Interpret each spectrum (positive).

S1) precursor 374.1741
large (above 33% of base peak) | 86.096 [C5H12N+]
medium (8-33%) | 56.049 [C3H6N+] 84.044 [C4H6NO+] 84.081 [C5H10N+] 102.055 [C4H8NO2+] 197.129 [C10H17N2O2+ (C6H11NO3S lost)] 215.139 [C10H19N2O3+ (C6H9NO2S lost)]
small (below 8%) | 61.011 [C2H5S+] 69.070 [C5H9+] 104.053 [C4H10NS+] 129.066 [C5H9N2O2+] 132.102 [C6H14NO2+] 133.032 [C5H9O2S+] 150.058 [C5H12NO2S+]
Result: Tentatively Glu-Ile-Met, CCC(C)C(NC(=O)C(N)CCC(=O)O)C(=O)NC(CCSC)C(=O)O or a related isomer (C16H29N3O6S, [M+H-H2O]+). Likely class: Polypeptides. Estimated probability 0.50. The spectrum may be mixed. Eluted at 55 s. Collision energy 50.
Structure candidates for C16H29N3O6S [M+H-H2O]+, most likely first: Glu-Ile-Met, CCC(C)C(NC(=O)C(N)CCC(=O)O)C(=O)NC(CCSC)C(=O)O (0.12); other (0.88)

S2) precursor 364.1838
large (above 33% of base peak) | 251.136 [C11H20N2NaO3+ (C5H7NO2 lost)]
medium (8-33%) | 72.081 [C4H10N+] 94.977 120.081 [C8H10N+] 138.052 [C5H9NNaO2+] 154.084 [C6H13NNaO2+] 200.964 210.184 [C13H24NO+ (C3H3N2NaO4 lost)] 265.116 [C11H18N2NaO4+ (C5H9NO lost)] 297.282
Result: Ion C16H27N3NaO5+, likely [M+Na]+ of C16H27N3O5; structure open. Estimated probability 0.88. Eluted at 56 s. Collision energy 50.

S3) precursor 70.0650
large (above 33% of base peak) | 70.065 [C4H8N+ precursor]
small (below 8%) | 41.038 [C3H5+ (CH3N lost)] 43.054 [C3H7+ (HCN lost)] 68.049
Result: Composition C4H8N+; not identified further. Estimated probability 0.99. Eluted at 58 s. Collision energy 50.

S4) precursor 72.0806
large (above 33% of base peak) | 55.054 [C4H7+ (NH3 lost)] 72.081 [C4H10N+ precursor]
medium (8-33%) | 57.057
Result: Composition C4H10N+; not identified further. Possibly formed in the source. Estimated probability 1.00. Eluted at 58 s. Collision energy 50.

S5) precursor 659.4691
large (above 33% of base peak) | 72.081 [C4H10N+] 86.096 [C5H12N+]
medium (8-33%) | 70.065 [C4H8N+] 171.149 [C9H19N2O+] 199.145 [C10H19N2O2+] 199.181 [C11H23N2O+]
small (below 8%) | 84.081 [C5H10N+] 136.983 227.176 [C12H23N2O2+] 263.147
Result: Best ion formula, uncertain: C32H63N6O8+. Estimated probability 0.84. Eluted at 59 s. Collision energy 50.
Structure candidates for C16H31N3O4 [2M+H]+, most likely first: Val-Leu-Val, CC(C)CC(NC(=O)C(N)C(C)C)C(=O)NC(C(=O)O)C(C)C (0.18); Val-Val-Ile, CCC(C)C(NC(=O)C(NC(=O)C(N)C(C)C)C(C)C)C(=O)O (0.08); Val-Ile-Val, CCC(C)C(NC(=O)C(N)C(C)C)C(=O)NC(C(=O)O)C(C)C (0.05); Val-Val-Leu, CC(C)CC(NC(=O)C(NC(=O)C(N)C(C)C)C(C)C)C(=O)O (0.04); other (0.65)

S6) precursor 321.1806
large (above 33% of base peak) | 56.050 [C3H6N+] 70.065 [C4H8N+] 86.096 [C5H12N+] 112.112 [C7H14N+] 128.107 [C7H14NO+ (C10H11NO3 lost)] 162.091 [C10H12NO+ (C7H13NO3 lost)] 208.095
Result: Ion C17H25N2O4+, likely [M+H]+ of C17H24N2O4; structure open. Likely class: Carboxylic acids and derivatives. This scan alone may not settle the call. Estimated probability 0.80. Eluted at 59 s. Collision energy 50.

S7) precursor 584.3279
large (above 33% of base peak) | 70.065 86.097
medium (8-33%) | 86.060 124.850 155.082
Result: Candidate ion formulas, none certain: C27H46N5O9+, score 0.70. The first would be C27H45N5O9 as [M+H]+. If C27H46N5O9+: assigned ions: 155.082 C7H11N2O2+, 86.097 C5H12N+, 86.060 C4H8NO+, 70.065 C4H8N+. Eluted at 59 s. Collision energy 50.

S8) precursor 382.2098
large (above 33% of base peak) | 53.003 [C3HO+] 70.065 [C4H8N+] 110.071 [C5H8N3+] 321.963
medium (8-33%) | 51.975 71.943
Result: Tentatively Leu-Ile-Val, CCC(C)C(NC(=O)C(N)CC(C)C)C(=O)NC(C(=O)O)C(C)C or a related isomer (C17H33N3O4, [M+K]+). This ion alone may not settle the call. Estimated probability 0.51. Eluted at 60 s. Collision energy 50.

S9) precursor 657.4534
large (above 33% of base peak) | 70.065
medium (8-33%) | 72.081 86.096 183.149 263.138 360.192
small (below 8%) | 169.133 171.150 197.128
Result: Small ions: 86.096 C5H12N+, 72.081 C4H10N+, 70.065 C4H8N+. Eluted at 60 s. Collision energy 50.

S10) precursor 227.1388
large (above 33% of base peak) | 86.096 [C5H12N+ (C6H7NO3 lost)]
medium (8-33%) | 69.070 [C5H9+ (C6H10N2O3 lost)]
small (below 8%) | 68.049 [C4H6N+ (C7H13NO3 lost)] 70.065 [C4H8N+ (C7H11NO3 lost)] 181.133 [C10H17N2O+ (CH2O2 lost)]
Result: Ion C11H19N2O3+, likely [M+H]+ of C11H18N2O3; structure open. Likely class: Carboxylic acids and derivatives. Estimated probability 0.85. The spectrum may be mixed. Eluted at 60 s. Collision energy 50.
Structure candidates for C11H18N2O3 [M+H]+, most likely first: CCC(C)C1NC(=O)C2C(O)CCN2C1=O (0.08); CCC(C)C1NC(=O)C2CCC(O)N2C1=O (0.05); cyclo(2-Hydroxy-Pro-Leu), CC(C)CC1NC(=O)C2(O)CCCN2C1=O (0.04); Staphyloamide A, CCC(C)C1NC(=O)C2(O)CCCN2C1=O (0.04); CC(C)CC1NC(=O)C2C(O)CCN2C1=O (0.03); other (0.76)

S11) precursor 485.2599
large (above 33% of base peak) | 53.932 70.065 [C4H8N+] 84.081 [C5H10N+] 86.096 [C5H12N+] 197.129 [C10H17N2O2+]
medium (8-33%) | 308.304 330.710
Result: Best ion formula, uncertain: C22H37N4O8+. This scan alone may not settle the call. Estimated probability 0.71. Eluted at 60 s. Collision energy 50.

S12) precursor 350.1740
large (above 33% of base peak) | 72.081 [C4H10N+] 74.060 [C3H8NO+] 120.080 [C8H10N+] 173.128 [C8H17N2O2+ (C6H11NO3S lost)] 237.121
medium (8-33%) | 56.050 [C3H6N+] 86.096 [C5H12N+] 101.071 [C4H9N2O+] 128.107 [C7H14NO+] 138.053 154.083 [C3H12N3O4+ (C11H16OS lost)] 201.122 [C9H17N2O3+ (C5H11NO2S lost)] 251.137 253.152
Result: Best ion formula, uncertain: C14H28N3O5S+. Estimated probability 0.57. Eluted at 60 s. Collision energy 50.
Structure candidates for C14H27N3O5S [M+H]+, most likely first: Thr-Val-Met, CSCCC(NC(=O)C(NC(=O)C(N)C(C)O)C(C)C)C(=O)O (0.30); other (0.70)

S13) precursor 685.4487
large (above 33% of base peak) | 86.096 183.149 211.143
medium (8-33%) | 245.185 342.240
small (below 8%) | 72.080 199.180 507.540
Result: Small ions: 86.096 C5H12N+, 72.080 C4H10N+. The spectrum may be mixed. Eluted at 60 s. Collision energy 50.

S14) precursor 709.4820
large (above 33% of base peak) | 366.236 [C17H33N3NaO4+]
medium (8-33%) | 267.168 [C12H24N2NaO3+]
small (below 8%) | 140.067 154.084 [C6H13NNaO2+] 253.151
Result: Best ion formula, uncertain: C34H66N6NaO8+. Estimated probability 0.84. Eluted at 61 s. Collision energy 50.

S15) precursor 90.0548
large (above 33% of base peak) | 44.049 [C2H6N+ (CH2O2 lost)]
small (below 8%) | 90.055 [C3H8NO2+ precursor]
Result: Ion C3H8NO2+, likely [M+H]+ of C3H7NO2; structure open. Likely class: Carboxylic acids and derivatives. This scan alone may not settle the call. Estimated probability 0.92. Eluted at 61 s. Collision energy 50.
Structure candidates for C3H7NO2 [M+H]+, most likely first: Alanine, CC(N)C(=O)O (0.46); Sarcosine, CNCC(=O)O (0.12); other (0.42)

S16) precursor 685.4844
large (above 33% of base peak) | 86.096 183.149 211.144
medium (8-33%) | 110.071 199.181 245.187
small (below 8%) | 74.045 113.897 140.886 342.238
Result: Small ions: 110.071 C5H8N3+, 86.096 C5H12N+. Candidate ion formulas, none certain: C34H65N6O8+, score 0.40. Eluted at 61 s. Collision energy 50.

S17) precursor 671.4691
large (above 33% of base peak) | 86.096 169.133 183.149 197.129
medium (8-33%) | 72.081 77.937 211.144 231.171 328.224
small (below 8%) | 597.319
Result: Small ions: 169.133 C9H17N2O+, 86.096 C5H12N+, 72.081 C4H10N+. Candidate ion formulas, none certain: C33H63N6O8+, score 0.40. Eluted at 61 s. Collision energy 50.

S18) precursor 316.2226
large (above 33% of base peak) | 72.081 [C4H10N+]
medium (8-33%) | 171.149 [C9H19N2O+ (C6H11NO3 lost)]
small (below 8%) | 55.054 [C4H7+] 86.096 [C5H12N+] 146.060 [C9H8NO+ (C6H22N2O3 lost)]
Result: Likely CC(C)C(N)C(=O)NC(C(=O)NC(C(=O)O)C(C)C)C(C)C or a close isomer (C15H29N3O4, [M+H]+). Likely class: Polypeptides. Estimated probability 0.77. Eluted at 61 s. Collision energy 50.
Structure candidates for C15H29N3O4 [M+H]+, most likely first: CC(C)C(N)C(=O)NC(C(=O)NC(C(=O)O)C(C)C)C(C)C (0.77); other (0.23)

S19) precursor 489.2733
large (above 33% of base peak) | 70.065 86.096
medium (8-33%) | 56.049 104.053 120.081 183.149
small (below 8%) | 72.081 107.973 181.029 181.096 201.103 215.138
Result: Small ions: 120.081 C8H10N+, 86.096 C5H12N+, 72.081 C4H10N+, 70.065 C4H8N+, 56.049 C3H6N+. Eluted at 62 s. Collision energy 50.

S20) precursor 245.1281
large (above 33% of base peak) | 86.096 [C5H12N+ (C9H5NO2 lost)]
small (below 8%) | 69.070 [C5H9+ (C9H8N2O2 lost)] 125.071 [C6H9N2O+ (C8H8O lost)] 181.097 [C9H13N2O2+ (C5H4 lost)]
Result: Tentatively cyclo(L-Phe-D-Pro), O=C1NC(Cc2ccccc2)C(=O)N2CCCC12 or a related isomer (C14H16N2O2, [M+H]+). Estimated probability 0.64. The spectrum may be mixed. Eluted at 62 s. Collision energy 50.
Structure candidates for C14H16N2O2 [M+H]+, most likely first: cyclo(L-Phe-D-Pro), O=C1NC(Cc2ccccc2)C(=O)N2CCCC12 (0.44); other (0.56)

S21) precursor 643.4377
large (above 33% of base peak) | 70.065 [C4H8N+]
medium (8-33%) | 72.081 [C4H10N+] 86.096 [C5H12N+] 169.134 [C9H17N2O+] 183.149 [C10H19N2O+]
small (below 8%) | 89.076 196.975 197.128 [C10H17N2O2+] 328.220 331.985
Result: Best ion formula, uncertain: C31H59N6O8+. Estimated probability 0.57. Eluted at 62 s. Collision energy 50.

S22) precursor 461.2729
large (above 33% of base peak) | 70.065 [C4H8N+] 348.190 [C16H27N3NaO4+ (C6H11NO lost)] 461.274 [C22H38N4NaO5+ precursor]
medium (8-33%) | 72.081 [C4H10N+] 86.096 [C5H12N+] 138.053 [C5H9NNaO2+] 229.155 235.106 251.137 [C11H20N2NaO3+]
small (below 8%) | 84.081 [C5H10N+] 146.096 [C10H12N+] 233.127 [C13H17N2O2+]
Result: Ion C22H38N4NaO5+, likely [M+Na]+ of C22H38N4O5; structure open. Estimated probability 0.86. Eluted at 62 s. Collision energy 50.
Structure candidates for C22H38N4O5 [M+Na]+, most likely first: CC(C)CC(N)C(=O)N1CCCC1C(=O)N1CCCC1C(=O)NC(CC(C)C)C(=O)O (0.05); CCC(C)C(N)C(=O)N1CCCC1C(=O)N1CCCC1C(=O)NC(C(=O)O)C(C)CC (in silico) (0.04); CCC(C)C(N)C(=O)N1CCCC1C(=O)N1CCCC1C(=O)NC(CC(C)C)C(=O)O (in silico) (0.04); other (0.87)

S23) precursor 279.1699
large (above 33% of base peak) | 86.096 [C5H12N+ (C10H11NO3 lost)] 120.081 [C8H10N+ (C7H13NO3 lost)]
small (below 8%) | 103.054 [C8H7+ (C7H16N2O3 lost)]
Result: Tentatively H-Phe-Leu-OH, CC(C)CC(NC(=O)C(N)Cc1ccccc1)C(=O)O or a related isomer (C15H22N2O3, [M+H]+). Likely class: Carboxylic acids and derivatives. Estimated probability 0.55. Eluted at 62 s. Collision energy 50.

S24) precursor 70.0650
large (above 33% of base peak) | 70.065 [C4H8N+ precursor]
small (below 8%) | 41.038 [C3H5+ (CH3N lost)] 43.054 [C3H7+ (HCN lost)] 68.049
Result: Composition C4H8N+; not identified further. Estimated probability 0.99. Eluted at 62 s. Collision energy 50.

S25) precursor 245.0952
large (above 33% of base peak) | 86.096 [C5H12N+ (C5H5NO3S lost)]
small (below 8%) | 69.070 [C5H9+ (C5H8N2O3S lost)] 181.096 [C9H13N2O2+ (CH4OS lost)]
Result: Ion C10H17N2O3S+, likely [M+H]+ of C10H16N2O3S; structure open. Likely class: Carboxylic acids and derivatives. Estimated probability 0.76. The spectrum may be mixed. Eluted at 63 s. Collision energy 50.
Structure candidates for C10H16N2O3S [M+H]+, most likely first: Cyclo(L-Pro-OMet), C[S+]([O-])CCC1NC(=O)C2CCCN2C1=O (0.15); other (0.85)

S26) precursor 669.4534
large (above 33% of base peak) | 86.096 [C5H12N+] 183.149 [C10H19N2O+]
medium (8-33%) | 89.121 169.134 [C9H17N2O+] 197.129 [C10H17N2O2+] 211.143 [C11H19N2O2+] 227.161 [C9H19N6O+] 243.939 505.739 523.442 583.831 665.277
Result: Best ion formula, uncertain: C33H61N6O8+. Estimated probability 0.72. Eluted at 63 s. Collision energy 50.

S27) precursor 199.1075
large (above 33% of base peak) | 70.065 [C4H8N+ (C5H7NO3 lost)] 72.081 [C4H10N+ (C5H5NO3 lost)] 86.096 [C5H12N+ (C4H3NO3 lost)]
medium (8-33%) | 55.054 [C4H7+ (C5H8N2O3 lost)] 69.070 [C5H9+ (C4H6N2O3 lost)] 121.076 [C7H9N2+ (C2H6O3 lost)] 125.071 [C6H9N2O+ (C3H6O2 lost)] 153.102 [C8H13N2O+ (CH2O2 lost)] 163.087 [C9H11N2O+ (2 H2O lost)]
small (below 8%) | 56.050 [C3H6N+ (C6H9NO3 lost)] 97.076 [C5H9N2+ (C4H6O3 lost)] 135.092 [C8H11N2+ (CH2O2 + H2O lost)] 153.138 181.096 [C9H13N2O2+ (H2O lost)]
Result: Ion C9H15N2O3+, likely [M+H]+ of C9H14N2O3; structure open. Estimated probability 0.87. The spectrum may be mixed. Eluted at 63 s. Collision energy 50.

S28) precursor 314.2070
large (above 33% of base peak) | 70.065 [C4H8N+]
medium (8-33%) | 72.081 [C4H10N+] 169.133 [C9H17N2O+ (C6H11NO3 lost)]
Result: Tentatively Pro-Val-Val, CC(C)C(NC(=O)C(NC(=O)C1CCCN1)C(C)C)C(=O)O or a related isomer (C15H27N3O4, [M+H]+). Estimated probability 0.67. Eluted at 63 s. Collision energy 50.
Structure candidates for C15H27N3O4 [M+H]+, most likely first: Pro-Val-Val, CC(C)C(NC(=O)C(NC(=O)C1CCCN1)C(C)C)C(=O)O (0.67); other (0.33)

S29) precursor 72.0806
large (above 33% of base peak) | 55.054 [C4H7+ (NH3 lost)] 72.081 [C4H10N+ precursor]
medium (8-33%) | 57.057
Result: Composition C4H10N+; not identified further. Possibly formed in the source. Estimated probability 1.00. Eluted at 63 s. Collision energy 50.

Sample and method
Source: Escherichia coli
Mass spectrometer: Thermo Orbitrap Exploris 240
Sample metadata: time: 0 h; dose: 4x MIC; strain: clinical isolate; material: culture supernatant
Study: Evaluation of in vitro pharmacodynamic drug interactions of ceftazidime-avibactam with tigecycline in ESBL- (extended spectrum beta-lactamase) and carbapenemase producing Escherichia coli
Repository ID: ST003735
